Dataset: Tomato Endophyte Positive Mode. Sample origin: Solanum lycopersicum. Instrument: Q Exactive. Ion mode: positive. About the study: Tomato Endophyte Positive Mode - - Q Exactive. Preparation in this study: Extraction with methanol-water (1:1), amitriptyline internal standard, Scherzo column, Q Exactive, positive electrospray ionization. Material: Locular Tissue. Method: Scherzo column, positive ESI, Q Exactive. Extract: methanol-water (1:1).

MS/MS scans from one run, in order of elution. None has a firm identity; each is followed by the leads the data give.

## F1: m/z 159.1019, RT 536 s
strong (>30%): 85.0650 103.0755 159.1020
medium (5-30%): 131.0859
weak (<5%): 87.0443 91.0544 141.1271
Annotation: Ion C8H15O3+, likely [M+H]+ of C8H14O3; structure open. Confidence 0.80.
Structure candidates for C8H14O3 [M+H]+, most likely first: 0.41 oxolan-2-ylmethyl propanoate, CCC(=O)OCC1CCCO1; 0.04 3-oxopropyl 3-methylbutanoate, CC(C)CC(=O)OCCC=O; 0.55 not listed
Annotated peaks: 159.1020: C8H15O3+ precursor; 103.0755: C5H11O2+ (C3H4O lost); 87.0443: C4H7O2+ (C4H8O lost); 85.0650: C5H9O+ (C3H6O2 lost)

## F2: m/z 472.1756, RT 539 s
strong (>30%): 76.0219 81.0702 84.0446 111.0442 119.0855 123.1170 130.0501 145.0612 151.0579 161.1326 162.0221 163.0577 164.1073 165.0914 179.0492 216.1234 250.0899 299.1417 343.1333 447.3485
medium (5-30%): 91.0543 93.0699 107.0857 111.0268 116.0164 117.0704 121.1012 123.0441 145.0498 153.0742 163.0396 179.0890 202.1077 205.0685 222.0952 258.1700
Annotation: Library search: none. Ranked ion formulas (unconfirmed): C20H30N3O8S+ 0.30. Neutral losses: C5H7NO3 to 343.1333. By mass alone: 164.1073 C10H14NO+, 161.1326 C12H17+, 145.0612 C5H9N2O3+, 145.0498 C6H9O4+, 130.0501 C5H8NO3+, 123.1170 C9H15+, 123.0441 C7H7O2+, 121.1012 C9H13+, 119.0855 C9H11+, 117.0704 C9H9+, 111.0442 C6H7O2+, 107.0857 C8H11+, 93.0699 C7H9+, 91.0543 C7H7+, 84.0446 C4H6NO+, 81.0702 C6H9+. Often a marker: 91.0543 (benzyl or tropylium), 84.0446 (glutamate or glutamine fragment); isomers are possible.

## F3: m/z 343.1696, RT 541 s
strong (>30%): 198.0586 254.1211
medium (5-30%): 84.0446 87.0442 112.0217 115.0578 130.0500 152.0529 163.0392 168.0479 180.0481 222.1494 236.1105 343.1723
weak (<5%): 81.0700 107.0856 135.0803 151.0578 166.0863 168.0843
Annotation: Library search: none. Ranked ion formulas (unconfirmed): C16H27N2O4S+ 0.16. By mass alone: 130.0500 C5H8NO3+, 87.0442 C4H7O2+, 84.0446 C4H6NO+.

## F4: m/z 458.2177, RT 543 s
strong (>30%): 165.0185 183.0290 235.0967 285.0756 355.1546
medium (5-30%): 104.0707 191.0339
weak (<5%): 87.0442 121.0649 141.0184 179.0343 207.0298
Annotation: Tentative composition C25H32NO7+. Confidence 0.60.
Annotated peaks: 355.1546: C21H23O5+; 285.0756: C16H13O5+; 235.0967: C13H15O4+; 191.0339: C10H7O4+; 183.0290: C8H7O5+; 165.0185: C8H5O4+; 141.0184: C6H5O4+; 104.0707: C4H10NO2+; 87.0442: C4H7O2+

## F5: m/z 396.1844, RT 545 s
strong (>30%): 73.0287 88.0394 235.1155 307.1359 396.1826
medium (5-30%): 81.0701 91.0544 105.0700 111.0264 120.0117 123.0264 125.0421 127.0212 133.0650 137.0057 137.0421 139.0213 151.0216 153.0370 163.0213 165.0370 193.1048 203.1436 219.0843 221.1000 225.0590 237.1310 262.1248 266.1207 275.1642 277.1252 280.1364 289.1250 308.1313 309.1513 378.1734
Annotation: Tentatively latrunculin B, CC1=CC(=O)OC2CC(CCC(C)C=CCC1)OC(O)(C1CSC(=O)N1)C2 or a related isomer (C20H29NO5S, [M+H]+). A better scan would help confirm this. Confidence 0.53.
Structure candidates for C20H29NO5S [M+H]+, most likely first: 0.32 latrunculin B, CC1=CC(=O)OC2CC(CCC(C)C=CCC1)OC(O)(C1CSC(=O)N1)C2; 0.68 not listed
Annotated peaks: 396.1826: C20H30NO5S+ precursor; 378.1734: C20H28NO4S+ (H2O lost); 309.1513: C17H25O3S+ (C3H5NO2 lost); 308.1313: C16H22NO3S+ (C4H8O2 lost); 307.1359: C17H23O3S+ (C3H7NO2 lost); 289.1250: C17H21O2S+; 280.1364: C15H22NO2S+; 277.1252: C16H21O2S+; 275.1642: C17H23O3+; 266.1207: C14H20NO2S+; 237.1310: C14H21OS+; 235.1155: C14H19OS+; 225.0590: C11H13O3S+; 221.1000: C13H17OS+; 219.0843: C13H15OS+; 203.1436: C14H19O+; 193.1048: C12H17S+; 165.0370: C9H9OS+; 163.0213: C9H7OS+; 153.0370: C8H9OS+; 151.0216: C8H7OS+; 139.0213: C7H7OS+; 137.0421: C8H9S+; 137.0057: C7H5OS+; 133.0650: C9H9O+; 127.0212: C6H7OS+; 125.0421: C7H9S+; 123.0264: C7H7S+; 120.0117: C3H6NO2S+; 111.0264: C6H7S+; 105.0700: C8H9+; 91.0544: C7H7+; 88.0394: C3H6NO2+; 81.0701: C6H9+; 73.0287: C3H5O2+

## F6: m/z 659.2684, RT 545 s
strong (>30%): 145.0285 177.0548 627.2458
medium (5-30%): 138.0915 166.0863 172.0395 190.0500 204.0658 243.1132 285.1232 303.1336 325.1183 330.1334 414.1453 415.1535 432.1555 462.1667 474.1664
weak (<5%): 108.0808 110.0966 117.0337 120.0809 124.0757 136.0759 137.0598 273.1236 287.1022 297.1223 323.1022 343.1292 357.1453 386.1517 404.1602 506.1919 585.2376 609.2344
Annotation: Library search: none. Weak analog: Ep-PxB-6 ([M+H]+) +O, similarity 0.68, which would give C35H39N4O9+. No confident formula. By mass alone: 138.0915 C8H12NO+.

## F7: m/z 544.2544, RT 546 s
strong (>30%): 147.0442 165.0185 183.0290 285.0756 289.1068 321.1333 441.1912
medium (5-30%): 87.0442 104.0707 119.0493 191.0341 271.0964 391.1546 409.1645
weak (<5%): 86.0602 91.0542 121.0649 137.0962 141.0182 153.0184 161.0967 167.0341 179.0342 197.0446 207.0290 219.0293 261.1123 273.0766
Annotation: Tentative composition C29H38NO9+. Confidence 0.70.
Annotated peaks: 441.1912: C25H29O7+; 409.1645: C24H25O6+; 321.1333: C17H21O6+; 289.1068: C16H17O5+; 285.0756: C16H13O5+; 271.0964: C16H15O4+; 261.1123: C15H17O4+; 219.0293: C11H7O5+; 197.0446: C9H9O5+; 191.0341: C10H7O4+; 183.0290: C8H7O5+; 179.0342: C9H7O4+; 165.0185: C8H5O4+; 153.0184: C7H5O4+; 147.0442: C9H7O2+; 141.0182: C6H5O4+; 119.0493: C8H7O+; 104.0707: C4H10NO2+; 87.0442: C4H7O2+

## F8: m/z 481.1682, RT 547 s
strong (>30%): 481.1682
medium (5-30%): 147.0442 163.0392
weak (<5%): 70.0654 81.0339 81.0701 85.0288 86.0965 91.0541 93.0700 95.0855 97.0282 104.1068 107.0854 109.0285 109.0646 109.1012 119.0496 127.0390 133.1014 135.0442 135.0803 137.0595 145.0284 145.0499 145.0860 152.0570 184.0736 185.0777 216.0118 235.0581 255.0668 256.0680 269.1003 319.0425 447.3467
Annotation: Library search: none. No confident formula. By mass alone: 133.1014 C10H13+, 109.1012 C8H13+, 109.0285 C6H5O2+, 104.1068 C5H14NO+, 95.0855 C7H11+, 91.0541 C7H7+, 86.0965 C5H12N+, 81.0701 C6H9+, 81.0339 C5H5O+.

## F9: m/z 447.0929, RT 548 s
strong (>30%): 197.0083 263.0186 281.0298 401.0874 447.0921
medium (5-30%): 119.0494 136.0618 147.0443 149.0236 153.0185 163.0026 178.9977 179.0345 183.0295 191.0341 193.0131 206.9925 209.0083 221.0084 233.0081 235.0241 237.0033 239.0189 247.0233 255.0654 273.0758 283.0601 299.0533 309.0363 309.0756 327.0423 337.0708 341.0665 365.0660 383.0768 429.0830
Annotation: Ion C21H19O11+, likely [M+H]+ of C21H18O11; structure open. Confidence 0.83.
Annotated peaks: 447.0921: C21H19O11+ precursor; 429.0830: C21H17O10+ (H2O lost); 401.0874: C20H17O9+ (CH2O2 lost); 383.0768: C20H15O8+ (CH2O2 + H2O lost); 365.0660: C20H13O7+ (CH6O4 lost); 341.0665: C18H13O7+; 337.0708: C19H13O6+; 309.0756: C18H13O5+; 283.0601: C16H11O5+; 281.0298: C12H9O8+; 273.0758: C15H13O5+; 263.0186: C12H7O7+; 255.0654: C15H11O4+; 247.0233: C12H7O6+; 239.0189: C10H7O7+; 235.0241: C11H7O6+; 209.0083: C9H5O6+; 197.0083: C8H5O6+; 193.0131: C9H5O5+; 191.0341: C10H7O4+; 183.0295: C8H7O5+; 179.0345: C9H7O4+; 153.0185: C7H5O4+; 149.0236: C8H5O3+; 147.0443: C9H7O2+; 119.0494: C8H7O+

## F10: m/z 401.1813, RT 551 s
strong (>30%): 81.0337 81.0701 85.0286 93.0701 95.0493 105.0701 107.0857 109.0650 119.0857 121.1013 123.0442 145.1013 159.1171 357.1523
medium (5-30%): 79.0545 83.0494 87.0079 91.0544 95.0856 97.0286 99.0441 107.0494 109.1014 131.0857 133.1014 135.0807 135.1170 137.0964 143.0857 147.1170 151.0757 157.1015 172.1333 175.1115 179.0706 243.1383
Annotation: Ion C19H29O9+, likely [M+H]+ of C19H28O9; structure open. Confidence 0.86.
Annotated peaks: 243.1383: C16H19O2+; 179.0706: C10H11O3+; 175.1115: C12H15O+; 159.1171: C12H15+; 157.1015: C12H13+; 151.0757: C9H11O2+; 147.1170: C11H15+; 145.1013: C11H13+; 143.0857: C11H11+; 137.0964: C9H13O+; 135.1170: C10H15+; 135.0807: C9H11O+; 133.1014: C10H13+; 131.0857: C10H11+; 123.0442: C7H7O2+; 121.1013: C9H13+; 119.0857: C9H11+; 109.1014: C8H13+; 109.0650: C7H9O+; 107.0857: C8H11+; 107.0494: C7H7O+; 105.0701: C8H9+; 99.0441: C5H7O2+; 97.0286: C5H5O2+; 95.0856: C7H11+; 95.0493: C6H7O+; 93.0701: C7H9+; 91.0544: C7H7+; 87.0079: C3H3O3+; 85.0286: C4H5O2+; 83.0494: C5H7O+; 81.0701: C6H9+; 81.0337: C5H5O+; 79.0545: C6H7+

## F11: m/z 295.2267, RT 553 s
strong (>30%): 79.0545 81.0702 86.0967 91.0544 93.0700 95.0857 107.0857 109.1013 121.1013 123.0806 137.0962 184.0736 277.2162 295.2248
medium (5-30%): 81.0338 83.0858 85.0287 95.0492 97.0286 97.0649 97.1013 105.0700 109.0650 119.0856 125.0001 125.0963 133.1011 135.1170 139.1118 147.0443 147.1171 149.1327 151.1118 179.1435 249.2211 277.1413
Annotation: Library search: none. No confident formula. Neutral losses: H2O to 277.2162, CH2O2 to 249.2211. By mass alone: 151.1118 C10H15O+, 149.1327 C11H17+, 147.1171 C11H15+, 139.1118 C9H15O+, 137.0962 C9H13O+, 135.1170 C10H15+, 133.1011 C10H13+, 125.0963 C8H13O+, 123.0806 C8H11O+, 121.1013 C9H13+, 119.0856 C9H11+, 109.1013 C8H13+, 109.0650 C7H9O+, 107.0857 C8H11+, 105.0700 C8H9+, 97.1013 C7H13+, 97.0649 C6H9O+, 97.0286 C5H5O2+, 95.0857 C7H11+, 95.0492 C6H7O+, 93.0700 C7H9+, 91.0544 C7H7+, 86.0967 C5H12N+, 85.0287 C4H5O2+, 83.0858 C6H11+, 81.0702 C6H9+, 81.0338 C5H5O+, 79.0545 C6H7+. Often a marker: 91.0544 (benzyl or tropylium); isomers are possible.

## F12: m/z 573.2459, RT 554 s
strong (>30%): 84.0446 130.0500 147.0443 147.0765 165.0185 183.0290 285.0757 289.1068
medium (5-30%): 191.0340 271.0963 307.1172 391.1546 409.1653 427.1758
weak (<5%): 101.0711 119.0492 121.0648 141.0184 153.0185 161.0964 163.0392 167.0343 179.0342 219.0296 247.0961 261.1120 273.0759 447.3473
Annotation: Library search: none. Ranked ion formulas (unconfirmed): C29H37N2O10+ 0.08. By mass alone: 147.0765 C5H11N2O3+, 130.0500 C5H8NO3+, 84.0446 C4H6NO+. Often a marker: 84.0446 (glutamate or glutamine fragment); isomers are possible.

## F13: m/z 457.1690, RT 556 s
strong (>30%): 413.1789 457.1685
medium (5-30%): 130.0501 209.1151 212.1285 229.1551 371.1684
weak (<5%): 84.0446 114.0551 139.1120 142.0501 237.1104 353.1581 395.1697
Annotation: Ion C19H30NaO11+, likely [M+Na]+ of C19H30O11; structure open. A better scan would help confirm this. Confidence 0.85.
Annotated peaks: 457.1685: C19H30NaO11+ precursor; 413.1789: C18H30NaO9+ (CO2 lost); 371.1684: C16H28NaO8+ (C3H2O3 lost); 353.1581: C16H26NaO7+; 209.1151: C10H18NaO3+

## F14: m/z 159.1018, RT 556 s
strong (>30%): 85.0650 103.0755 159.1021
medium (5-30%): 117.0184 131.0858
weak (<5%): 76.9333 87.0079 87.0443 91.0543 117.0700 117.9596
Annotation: Ion C8H15O3+, likely [M+H]+ of C8H14O3; structure open. Confidence 0.80.
Structure candidates for C8H14O3 [M+H]+, most likely first: 0.41 oxolan-2-ylmethyl propanoate, CCC(=O)OCC1CCCO1; 0.04 3-oxopropyl 3-methylbutanoate, CC(C)CC(=O)OCCC=O; 0.55 not listed
Annotated peaks: 159.1021: C8H15O3+ precursor; 103.0755: C5H11O2+ (C3H4O lost); 87.0079: C3H3O3+ (C5H12 lost); 85.0650: C5H9O+ (C3H6O2 lost)

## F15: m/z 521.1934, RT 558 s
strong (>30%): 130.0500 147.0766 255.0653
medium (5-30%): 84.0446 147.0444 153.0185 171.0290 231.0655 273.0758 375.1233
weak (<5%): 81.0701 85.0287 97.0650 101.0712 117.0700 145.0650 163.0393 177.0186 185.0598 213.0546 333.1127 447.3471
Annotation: Tentative composition C28H29N2O8+. Confidence 0.53.
Annotated peaks: 375.1233: C23H19O5+; 273.0758: C15H13O5+; 255.0653: C15H11O4+; 231.0655: C13H11O4+; 171.0290: C7H7O5+; 153.0185: C7H5O4+; 147.0766: C5H11N2O3+; 147.0444: C9H7O2+; 130.0500: C5H8NO3+; 117.0700: C9H9+; 84.0446: C4H6NO+

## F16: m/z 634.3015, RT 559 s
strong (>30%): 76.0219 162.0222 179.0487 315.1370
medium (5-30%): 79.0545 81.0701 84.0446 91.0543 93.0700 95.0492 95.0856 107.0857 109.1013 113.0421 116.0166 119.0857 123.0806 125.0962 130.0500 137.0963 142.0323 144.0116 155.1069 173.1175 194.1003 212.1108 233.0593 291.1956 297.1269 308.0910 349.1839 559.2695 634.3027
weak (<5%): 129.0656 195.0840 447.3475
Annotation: Tentative composition C28H48N3O11S+. Confidence 0.74.
Annotated peaks: 634.3027: C28H48N3O11S+ precursor; 559.2695: C26H43N2O9S+ (C2H5NO2 lost); 349.1839: C20H29O3S+; 291.1956: C18H27O3+; 212.1108: C11H18NOS+; 195.0840: C11H15OS+; 194.1003: C11H16NS+; 173.1175: C9H17O3+; 162.0222: C5H8NO3S+; 155.1069: C9H15O2+; 144.0116: C5H6NO2S+; 142.0323: C6H8NOS+; 137.0963: C9H13O+; 130.0500: C5H8NO3+; 129.0656: C5H9N2O2+; 125.0962: C8H13O+; 123.0806: C8H11O+; 119.0857: C9H11+; 116.0166: C4H6NOS+; 113.0421: C6H9S+; 109.1013: C8H13+; 107.0857: C8H11+; 95.0856: C7H11+; 95.0492: C6H7O+; 93.0700: C7H9+; 91.0543: C7H7+; 84.0446: C4H6NO+; 81.0701: C6H9+; 79.0545: C6H7+; 76.0219: C2H6NS+
